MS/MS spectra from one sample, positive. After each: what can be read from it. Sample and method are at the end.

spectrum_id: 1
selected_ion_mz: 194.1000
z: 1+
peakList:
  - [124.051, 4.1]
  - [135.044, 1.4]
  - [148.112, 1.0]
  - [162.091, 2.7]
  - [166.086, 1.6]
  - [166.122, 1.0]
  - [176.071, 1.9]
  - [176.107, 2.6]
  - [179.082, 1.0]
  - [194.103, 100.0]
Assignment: Small ions: 148.112 C10H14N+. Retention time: 89 s.

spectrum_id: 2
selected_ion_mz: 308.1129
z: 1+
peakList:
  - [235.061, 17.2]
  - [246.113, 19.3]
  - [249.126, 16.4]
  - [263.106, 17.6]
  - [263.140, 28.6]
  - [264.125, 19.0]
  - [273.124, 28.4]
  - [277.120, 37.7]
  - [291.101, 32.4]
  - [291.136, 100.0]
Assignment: Likely metal adduct ion. Retention time: 184 s.

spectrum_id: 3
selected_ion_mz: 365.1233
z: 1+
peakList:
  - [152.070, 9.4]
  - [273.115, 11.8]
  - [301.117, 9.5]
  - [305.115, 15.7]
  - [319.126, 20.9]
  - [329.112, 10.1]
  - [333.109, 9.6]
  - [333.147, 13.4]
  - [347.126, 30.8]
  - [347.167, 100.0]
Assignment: Best ion formula, uncertain: C18H21O8+. The call may need more than this one scan. Retention time: 185 s.

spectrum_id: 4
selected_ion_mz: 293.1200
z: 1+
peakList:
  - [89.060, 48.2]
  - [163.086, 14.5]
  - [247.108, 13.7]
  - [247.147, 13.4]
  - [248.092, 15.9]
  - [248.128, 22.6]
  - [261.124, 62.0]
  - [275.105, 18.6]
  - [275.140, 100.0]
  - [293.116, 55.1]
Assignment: Small ions: 163.086 C9H11N2O+, 89.060 C4H9O2+. Retention time: 234 s.

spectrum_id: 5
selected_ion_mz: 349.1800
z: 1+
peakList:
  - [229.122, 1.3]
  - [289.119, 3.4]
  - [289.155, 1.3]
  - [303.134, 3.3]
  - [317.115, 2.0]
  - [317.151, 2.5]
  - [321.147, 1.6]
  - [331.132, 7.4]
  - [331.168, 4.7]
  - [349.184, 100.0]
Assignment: Likely metal adduct ion. Retention time: 275 s.

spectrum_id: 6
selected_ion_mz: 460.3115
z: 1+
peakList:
  - [87.044, 14.4, "C4H7O2+"]
  - [89.060, 100.0, "C4H9O2+"]
  - [99.044, 10.1, "C5H7O2+"]
  - [103.039, 15.7, "C4H7O3+"]
  - [107.071, 8.2, "C4H11O3+"]
  - [117.055, 4.4, "C5H9O3+"]
  - [133.086, 86.5, "C6H13O3+"]
  - [177.113, 12.2, "C8H17O4+"]
  - [319.117, 6.0]
  - [415.159, 4.3]
Assignment: [M+NH4]+ of C20H42O10; best candidate, uncertain: PEG-10EO, CCOCCOCCOCCOCCOCCOCCOCCOCCOCCO. Class: Organooxygen compounds. Retention time: 281 s.
Structure candidates for C20H42O10 [M+NH4]+, most likely first: PEG-10EO, CCOCCOCCOCCOCCOCCOCCOCCOCCOCCO, p=0.51 | not listed, p=0.49

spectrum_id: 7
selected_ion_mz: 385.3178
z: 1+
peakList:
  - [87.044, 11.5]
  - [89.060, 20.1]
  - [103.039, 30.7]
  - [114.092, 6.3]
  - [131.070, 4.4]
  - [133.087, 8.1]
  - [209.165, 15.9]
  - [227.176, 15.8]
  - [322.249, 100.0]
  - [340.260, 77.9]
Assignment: Precursor loses C2H7N to 340.260. Ranked ion formulas (unconfirmed): C20H41N4O3+ (84% of fragment height). The first would be C20H40N4O3 as [M+H]+. Under C20H41N4O3+: assigned ions: 340.260 C18H34N3O3+, 322.249 C18H32N3O2+, 227.176 C12H23N2O2+, 209.165 C12H21N2O+, 131.070 C6H11O3+, 114.092 C6H12NO+, 103.039 C4H7O3+, 87.044 C4H7O2+. Retention time: 315 s.

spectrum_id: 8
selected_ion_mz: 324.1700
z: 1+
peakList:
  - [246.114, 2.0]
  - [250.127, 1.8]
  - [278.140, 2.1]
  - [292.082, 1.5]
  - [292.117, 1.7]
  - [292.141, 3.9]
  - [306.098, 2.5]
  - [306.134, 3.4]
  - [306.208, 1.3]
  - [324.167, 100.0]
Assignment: Likely calcium adduct ion: CaC12H30NO6+. Retention time: 324 s.

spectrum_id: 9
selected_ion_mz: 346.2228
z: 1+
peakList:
  - [60.044, 6.9, "C2H6NO+"]
  - [102.055, 100.0, "C4H8NO2+"]
  - [120.066, 50.8, "C4H10NO3+"]
  - [124.075, 5.6, "C7H10NO+"]
  - [147.116, 6.1, "C11H15+"]
  - [171.116, 5.7, "C13H15+"]
  - [245.154, 6.8, "C16H21O2+"]
  - [284.222, 5.6, "C16H30NO3+ (loss of CH2O3)"]
  - [310.201, 7.1, "C17H28NO4+ (loss of 2 H2O)"]
  - [328.213, 39.9]
Assignment: Likely formula C17H31NO6 ([M+H]+, ion C17H32NO6+). Retention time: 331 s.

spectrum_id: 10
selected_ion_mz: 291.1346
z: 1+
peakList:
  - [124.076, 14.3, "C7H10NO+"]
  - [203.106, 4.1, "C13H15O2+ (loss of C2H4N2O2)"]
  - [230.119, 4.1, "C14H16NO2+ (loss of CH3NO2)"]
  - [231.113, 5.4, "C13H15N2O2+ (loss of C2H4O2)"]
  - [245.130, 32.4]
  - [246.112, 12.4, "C14H16NO3+ (loss of CH3NO)"]
  - [259.108, 10.0, "C14H15N2O3+ (loss of CH4O)"]
  - [273.125, 11.1]
  - [274.107, 6.4, "C15H16NO4+ (loss of NH3)"]
  - [291.135, 100.0, "precursor"]
Assignment: Composition C15H19N2O4+; not identified further. Retention time: 333 s.

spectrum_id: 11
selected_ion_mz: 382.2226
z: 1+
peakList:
  - [105.070, 24.7, "C8H9+"]
  - [109.101, 9.1, "C8H13+"]
  - [118.050, 53.2, "C4H8NO3+"]
  - [119.086, 14.0, "C9H11+"]
  - [145.101, 5.3, "C11H13+"]
  - [187.149, 6.2, "C14H19+"]
  - [201.164, 6.2, "C15H21+"]
  - [211.149, 5.8]
  - [229.159, 17.0, "C16H21O+"]
  - [382.224, 100.0, "precursor"]
Assignment: Best ion formula, uncertain: C20H32NO6+. Retention time: 343 s.

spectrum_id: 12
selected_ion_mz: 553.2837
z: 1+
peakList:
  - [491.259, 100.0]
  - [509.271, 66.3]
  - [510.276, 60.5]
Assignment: Composition C23H46NaO13+; not identified further. Another ion of the same compound would help confirm this. Retention time: 464 s.

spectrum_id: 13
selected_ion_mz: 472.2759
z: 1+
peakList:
  - [59.049, 6.2, "C3H7O+"]
  - [117.055, 100.0, "C5H9O3+"]
  - [118.058, 3.9]
  - [142.085, 3.0]
  - [161.081, 7.4, "C7H13O4+"]
  - [472.279, 5.4, "precursor"]
Assignment: Likely formula C20H38O11 ([M+NH4]+, ion C20H42NO11+). Retention time: 483 s.
Structure candidates for C20H38O11 [M+NH4]+, most likely first: CCOC(=O)CCOCCOCCOCCOCCOCCOCCOCC(=O)OC, p=0.39 | COC(=O)CCOCCOCCOCCOCCOCCOCCOCCC(=O)OC, p=0.03 | not listed, p=0.58

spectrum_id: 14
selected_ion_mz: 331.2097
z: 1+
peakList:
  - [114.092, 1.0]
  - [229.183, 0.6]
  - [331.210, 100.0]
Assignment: Composition C15H32NaO6+; not identified further. Another ion of the same compound would help confirm this. Retention time: 507 s.

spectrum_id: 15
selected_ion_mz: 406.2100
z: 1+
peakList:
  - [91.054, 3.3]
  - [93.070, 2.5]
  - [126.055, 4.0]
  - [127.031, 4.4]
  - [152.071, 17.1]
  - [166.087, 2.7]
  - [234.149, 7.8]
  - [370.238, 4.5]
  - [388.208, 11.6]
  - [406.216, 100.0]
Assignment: Small ions: 166.087 C9H12NO2+, 152.071 C8H10NO2+, 126.055 C6H8NO2+, 93.070 C7H9+, 91.054 C7H7+. Retention time: 518 s.

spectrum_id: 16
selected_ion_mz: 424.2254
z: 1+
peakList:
  - [125.060, 7.0, "C7H9O2+"]
  - [126.055, 8.7, "C6H8NO2+"]
  - [126.092, 10.2, "C7H12NO+"]
  - [127.031, 7.5, "C7H8Cl+"]
  - [152.071, 30.2, "C8H10NO2+"]
  - [216.138, 6.4, "C14H18NO+"]
  - [234.149, 45.6, "C14H20NO2+"]
  - [264.197, 5.9, "C16H26NO2+"]
  - [388.205, 16.6, "C23H31ClNO2+ (loss of 2 H2O)"]
  - [406.216, 100.0, "C23H33ClNO3+ (loss of H2O)"]
Assignment: Likely formula C23H34ClNO4 ([M+H]+, ion C23H35ClNO4+). Retention time: 518 s.

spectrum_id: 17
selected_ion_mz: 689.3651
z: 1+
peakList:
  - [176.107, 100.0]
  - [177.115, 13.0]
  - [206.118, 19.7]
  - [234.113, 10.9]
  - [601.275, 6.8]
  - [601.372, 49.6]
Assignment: Ranked ion formulas (unconfirmed): C36H53N2O11+ (100% of fragment height). Retention time: 527 s.

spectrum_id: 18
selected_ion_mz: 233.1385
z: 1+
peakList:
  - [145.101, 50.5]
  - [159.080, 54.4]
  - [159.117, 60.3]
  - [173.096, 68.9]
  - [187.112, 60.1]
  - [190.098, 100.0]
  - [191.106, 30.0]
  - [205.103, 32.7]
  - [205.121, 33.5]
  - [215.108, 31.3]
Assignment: Composition C11H21O5+; not identified further. Another ion of the same compound would help confirm this. Retention time: 534 s.

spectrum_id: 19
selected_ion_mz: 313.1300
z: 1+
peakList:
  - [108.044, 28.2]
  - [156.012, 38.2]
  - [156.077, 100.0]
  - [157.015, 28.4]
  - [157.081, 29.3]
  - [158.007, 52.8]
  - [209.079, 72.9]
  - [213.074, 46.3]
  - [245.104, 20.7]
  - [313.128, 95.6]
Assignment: Small ions: 108.044 C6H6NO+. Retention time: 547 s.

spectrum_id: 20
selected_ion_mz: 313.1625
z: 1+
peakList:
  - [127.037, 1.0, "C4H8NaO3+"]
  - [209.079, 10.4, "C9H14NaO4+"]
  - [210.083, 0.7]
  - [213.074, 5.9, "C8H14NaO5+"]
  - [241.104, 0.6, "C10H18NaO5+ (loss of C4H8O)"]
  - [253.124, 0.6]
  - [313.162, 100.0, "precursor"]
Assignment: Best ion formula, uncertain: C14H26NaO6+. Retention time: 551 s.

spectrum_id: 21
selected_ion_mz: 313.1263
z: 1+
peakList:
  - [127.037, 5.5, "C4H8NaO3+"]
  - [209.079, 78.3, "C9H14NaO4+"]
  - [213.074, 45.5, "C8H14NaO5+"]
  - [225.092, 2.5]
  - [225.128, 2.6]
  - [239.107, 1.9]
  - [253.123, 4.2]
  - [267.137, 2.7]
  - [295.106, 1.9]
  - [313.127, 100.0, "precursor"]
Assignment: [M+Na]+ of C13H22O7; best candidate, uncertain: COC(=O)CC(C)OC(=O)CC(C)OC(=O)CC(C)O. Retention time: 560 s.
Structure candidates for C13H22O7 [M+Na]+, most likely first: COC(=O)CC(C)OC(=O)CC(C)OC(=O)CC(C)O, p=0.59 | not listed, p=0.41

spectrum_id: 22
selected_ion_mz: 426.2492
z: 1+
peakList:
  - [94.065, 12.3, "C6H8N+"]
  - [96.081, 100.0, "C6H10N+"]
  - [97.065, 14.6, "C6H9O+"]
  - [114.091, 18.6, "C6H12NO+"]
  - [189.128, 11.7, "C13H17O+"]
  - [231.138, 25.0, "C15H19O2+"]
  - [234.113, 16.2, "C13H16NO3+"]
  - [249.149, 21.2, "C15H21O3+"]
  - [277.143, 12.5, "C16H21O4+"]
  - [408.244, 18.5]
Assignment: Likely formula C22H35NO7 ([M+H]+, ion C22H36NO7+). Retention time: 572 s.

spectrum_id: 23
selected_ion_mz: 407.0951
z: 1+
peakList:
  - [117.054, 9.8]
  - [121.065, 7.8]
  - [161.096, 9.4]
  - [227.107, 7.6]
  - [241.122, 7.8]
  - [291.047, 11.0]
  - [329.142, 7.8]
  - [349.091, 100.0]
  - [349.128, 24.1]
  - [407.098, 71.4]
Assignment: Small ions: 161.096 C11H13O+, 121.065 C8H9O+. Ranked ion formulas (unconfirmed): C23H19O5S+ (54% of fragment height). Retention time: 624 s.

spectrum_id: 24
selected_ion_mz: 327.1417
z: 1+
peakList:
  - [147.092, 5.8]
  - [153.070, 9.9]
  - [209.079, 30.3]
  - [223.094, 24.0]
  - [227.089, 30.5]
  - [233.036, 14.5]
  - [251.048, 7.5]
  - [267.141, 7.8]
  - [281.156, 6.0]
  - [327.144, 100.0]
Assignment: Small ions: 147.092 C9H11N2+. Ranked ion formulas (unconfirmed): C14H24NaO7+ (48% of fragment height). Retention time: 657 s.

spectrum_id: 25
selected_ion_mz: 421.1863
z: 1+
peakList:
  - [145.101, 33.4, "C11H13+"]
  - [193.049, 26.1, "C10H9O4+"]
  - [213.092, 28.4, "C14H13O2+"]
  - [213.127, 26.7, "C15H17O+"]
  - [227.107, 29.9, "C15H15O2+"]
  - [283.136, 26.5]
  - [287.129, 26.5, "C17H19O4+"]
  - [297.151, 29.6]
  - [329.143, 30.1]
  - [421.187, 100.0, "precursor"]
Assignment: Best ion formula, uncertain: C22H29O8+. Retention time: 667 s.

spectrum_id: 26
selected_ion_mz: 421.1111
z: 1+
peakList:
  - [253.121, 5.3, "C15H18NaO2+"]
  - [255.139, 5.0]
  - [269.118, 4.6, "C17H17O3+"]
  - [325.149, 4.2]
  - [421.108, 100.0, "precursor"]
Assignment: Best ion formula, uncertain: C18H22NaO10+. Another ion of the same compound would help confirm this. Retention time: 668 s.

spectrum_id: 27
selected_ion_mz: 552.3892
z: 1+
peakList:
  - [98.097, 7.6, "C6H12N+"]
  - [126.128, 7.2, "C8H16N+"]
  - [142.087, 7.3, "C7H12NO2+"]
  - [480.362, 9.5]
  - [498.358, 57.5, "C31H48NO4+ (loss of 3 H2O)"]
  - [516.308, 9.2]
  - [516.383, 100.0]
  - [534.308, 6.3]
  - [534.380, 80.4, "C31H52NO6+ (loss of H2O)"]
  - [552.386, 41.7, "precursor"]
Assignment: Best ion formula, uncertain: C31H54NO7+. Retention time: 674 s.

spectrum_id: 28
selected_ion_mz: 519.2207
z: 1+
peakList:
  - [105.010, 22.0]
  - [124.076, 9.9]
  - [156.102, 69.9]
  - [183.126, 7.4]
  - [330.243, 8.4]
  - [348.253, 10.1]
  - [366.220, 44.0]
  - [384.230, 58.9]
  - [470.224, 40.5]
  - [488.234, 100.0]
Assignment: Small ions: 156.102 C8H14NO2+, 124.076 C7H10NO+. Retention time: 675 s.

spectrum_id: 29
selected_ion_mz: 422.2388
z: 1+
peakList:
  - [69.033, 18.8, "C4H5O+"]
  - [93.070, 62.6, "C7H9+"]
  - [101.060, 57.1, "C5H9O2+"]
  - [107.086, 16.9, "C8H11+"]
  - [121.101, 30.5, "C9H13+"]
  - [136.125, 34.9]
  - [157.047, 10.7]
  - [160.108, 100.0]
  - [305.066, 11.3]
  - [390.224, 10.5]
Assignment: Best ion formula, uncertain: C19H36NO9+. Retention time: 709 s.

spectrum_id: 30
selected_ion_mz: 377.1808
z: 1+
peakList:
  - [69.033, 67.7, "C4H5O+"]
  - [87.044, 20.5, "C4H7O2+"]
  - [101.060, 21.7, "C5H9O2+"]
  - [149.024, 60.5, "C8H5O3+"]
  - [193.050, 100.0, "C10H9O4+"]
  - [229.122, 15.6, "C15H17O2+"]
  - [271.135, 16.5]
  - [279.122, 56.5, "C15H19O5+ (loss of C2H10O4)"]
  - [285.149, 19.8]
  - [299.165, 20.3]
Assignment: Likely formula C17H28O9 ([M+H]+, ion C17H29O9+). A better scan would help confirm this. Retention time: 712 s.

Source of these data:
Source given for the study: environmental samples
Mass spectrometer: Q Exactive
Study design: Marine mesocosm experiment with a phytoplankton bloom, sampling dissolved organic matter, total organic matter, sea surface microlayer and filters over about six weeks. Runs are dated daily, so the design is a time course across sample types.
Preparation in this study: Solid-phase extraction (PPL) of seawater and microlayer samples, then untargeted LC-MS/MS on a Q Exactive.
Setting: seaspray mesocosm
Extract: solid-phase extraction (PPL)
Material: total organic matter
Dataset: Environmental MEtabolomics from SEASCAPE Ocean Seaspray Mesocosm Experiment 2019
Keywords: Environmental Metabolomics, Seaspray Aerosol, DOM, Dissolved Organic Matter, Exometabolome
